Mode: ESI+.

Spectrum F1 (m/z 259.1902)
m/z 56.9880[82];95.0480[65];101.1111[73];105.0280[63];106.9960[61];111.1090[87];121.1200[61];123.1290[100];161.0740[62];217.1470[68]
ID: Best ion formula, uncertain: C14H27O4+. Much of the strong signal is not assigned to this ion. It comes off at 43.4 min.

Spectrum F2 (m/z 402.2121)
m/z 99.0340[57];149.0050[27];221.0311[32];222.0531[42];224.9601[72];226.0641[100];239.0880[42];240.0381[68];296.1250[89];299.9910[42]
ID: Likely siloxane background ion. A better scan would help confirm this. It comes off at 43.4 min.

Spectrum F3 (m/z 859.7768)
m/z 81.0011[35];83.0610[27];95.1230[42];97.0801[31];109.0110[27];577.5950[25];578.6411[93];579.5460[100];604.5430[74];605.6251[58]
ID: Composition C55H103O6+; not identified further. A better scan would help confirm this. Much of the strong signal is not assigned to this ion. It comes off at 43.4 min.

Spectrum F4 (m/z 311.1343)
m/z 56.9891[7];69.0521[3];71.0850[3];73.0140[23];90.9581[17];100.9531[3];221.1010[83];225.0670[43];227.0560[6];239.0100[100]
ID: Likely siloxane background ion. A better scan would help confirm this. It comes off at 43.4 min.

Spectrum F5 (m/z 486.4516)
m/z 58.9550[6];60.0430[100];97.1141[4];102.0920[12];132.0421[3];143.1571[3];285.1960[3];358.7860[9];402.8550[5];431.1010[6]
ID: Best ion formula, uncertain: C29H60NO4+. It comes off at 43.4 min.

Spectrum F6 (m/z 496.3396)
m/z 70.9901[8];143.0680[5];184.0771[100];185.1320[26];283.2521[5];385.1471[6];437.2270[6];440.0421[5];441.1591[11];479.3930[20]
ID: Best ion formula, uncertain: C24H51NO7P+. It comes off at 43.4 min.

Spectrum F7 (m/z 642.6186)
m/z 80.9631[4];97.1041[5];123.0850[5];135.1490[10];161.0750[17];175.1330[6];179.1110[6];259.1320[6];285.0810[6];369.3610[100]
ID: Best ion formula, uncertain: C43H80NO2+. It comes off at 43.4 min.

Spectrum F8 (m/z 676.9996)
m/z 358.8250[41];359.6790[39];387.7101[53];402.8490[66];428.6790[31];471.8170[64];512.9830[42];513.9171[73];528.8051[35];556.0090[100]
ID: Likely inorganic or metal-containing ion. It comes off at 43.4 min.

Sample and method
Species: Homo sapiens
Acquired on: Orbitrap Eclipse
Run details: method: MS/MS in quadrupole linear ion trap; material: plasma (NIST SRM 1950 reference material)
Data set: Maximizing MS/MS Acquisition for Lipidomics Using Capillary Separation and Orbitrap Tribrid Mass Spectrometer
